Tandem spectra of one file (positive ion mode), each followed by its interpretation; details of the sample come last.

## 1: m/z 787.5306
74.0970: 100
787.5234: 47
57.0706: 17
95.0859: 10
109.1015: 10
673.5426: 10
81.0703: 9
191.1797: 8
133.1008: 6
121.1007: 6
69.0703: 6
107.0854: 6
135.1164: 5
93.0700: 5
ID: Low-mass fragments fit 109.1015 C8H13+, 107.0854 C8H11+, 95.0859 C7H11+, 93.0700 C7H9+, 81.0703 C6H9+, 69.0703 C5H9+. Formula: undetermined. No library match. RT = 12.6 min

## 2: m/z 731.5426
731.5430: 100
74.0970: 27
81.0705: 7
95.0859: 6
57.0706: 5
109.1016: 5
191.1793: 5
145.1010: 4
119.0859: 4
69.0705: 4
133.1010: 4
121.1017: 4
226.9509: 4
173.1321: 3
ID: The ion is C42H76NaO8+. This ion alone may not settle the call. RT = 12.6 min.
Assigned peaks: 731.5430 C42H76NaO8+ (precursor); 191.1793 C14H23+; 119.0859 C9H11+; 109.1016 C8H13+; 95.0859 C7H11+; 81.0705 C6H9+; 69.0705 C5H9+; 57.0706 C4H9+

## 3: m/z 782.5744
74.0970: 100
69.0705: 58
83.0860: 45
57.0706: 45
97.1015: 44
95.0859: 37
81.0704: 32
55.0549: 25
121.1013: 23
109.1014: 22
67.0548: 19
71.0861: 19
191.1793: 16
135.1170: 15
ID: Low-mass fragments fit 109.1014 C8H13+, 97.1015 C7H13+, 95.0859 C7H11+, 83.0860 C6H11+, 81.0704 C6H9+. Formula: undetermined. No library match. RT = 12.5 min

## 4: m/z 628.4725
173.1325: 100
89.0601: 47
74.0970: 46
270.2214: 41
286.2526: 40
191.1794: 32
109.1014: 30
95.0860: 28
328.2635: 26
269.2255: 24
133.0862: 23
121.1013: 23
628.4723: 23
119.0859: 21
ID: Ion formula probably C42H62NO3+. This ion alone may not settle the call. RT = 12.5 min.
Assigned peaks: 628.4723 C42H62NO3+ (precursor); 328.2635 C22H34NO+; 286.2526 C20H32N+; 270.2214 C19H28N+; 269.2255 C20H29+; 191.1794 C14H23+; 119.0859 C9H11+; 109.1014 C8H13+; 95.0860 C7H11+; 74.0970 C4H12N+

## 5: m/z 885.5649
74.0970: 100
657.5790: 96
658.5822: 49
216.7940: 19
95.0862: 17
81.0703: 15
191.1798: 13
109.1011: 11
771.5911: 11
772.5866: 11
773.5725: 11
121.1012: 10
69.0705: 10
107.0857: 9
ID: Low-mass fragments fit 109.1011 C8H13+, 107.0857 C8H11+, 81.0703 C6H9+. Formula: undetermined. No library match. RT = 12.6 min

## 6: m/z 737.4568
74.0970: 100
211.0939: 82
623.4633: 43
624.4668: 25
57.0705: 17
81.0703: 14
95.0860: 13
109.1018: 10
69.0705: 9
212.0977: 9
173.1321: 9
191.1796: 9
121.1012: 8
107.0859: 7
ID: Low-mass fragments fit 107.0859 C8H11+, 95.0860 C7H11+, 81.0703 C6H9+. Formula: undetermined. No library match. RT = 12.5 min

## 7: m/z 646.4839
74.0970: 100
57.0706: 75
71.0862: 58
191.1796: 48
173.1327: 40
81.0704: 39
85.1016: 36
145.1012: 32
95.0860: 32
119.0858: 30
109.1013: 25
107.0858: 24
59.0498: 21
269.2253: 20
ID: Ion formula probably C42H64NO4+. This scan alone may not settle the call. RT = 12.6 min.
Assigned peaks: 191.1796 C14H23+; 119.0858 C9H11+; 109.1013 C8H13+; 107.0858 C8H11+; 95.0860 C7H11+; 85.1016 C6H13+; 81.0704 C6H9+; 71.0862 C5H11+; 59.0498 C3H7O+; 57.0706 C4H9+

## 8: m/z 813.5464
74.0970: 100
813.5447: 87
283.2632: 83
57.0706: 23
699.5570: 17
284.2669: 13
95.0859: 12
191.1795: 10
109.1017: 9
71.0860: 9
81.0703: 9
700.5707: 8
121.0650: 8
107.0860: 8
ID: Low-mass fragments fit 121.0650 C8H9O+, 109.1017 C8H13+, 107.0860 C8H11+, 95.0859 C7H11+, 81.0703 C6H9+, 71.0860 C5H11+. Formula: undetermined. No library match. RT = 12.6 min

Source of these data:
Source given for the study: environmental samples
Acquired on: Q Exactive HF
Preparation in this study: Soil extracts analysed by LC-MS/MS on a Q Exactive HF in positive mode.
Method: positive mode LC-MS/MS, Q Exactive HF
Setting: forest
Material: forest soil
Study: Tuebingen Forest Soil Meta-Metabolome
Tags: Soil, Meta-Metabolome
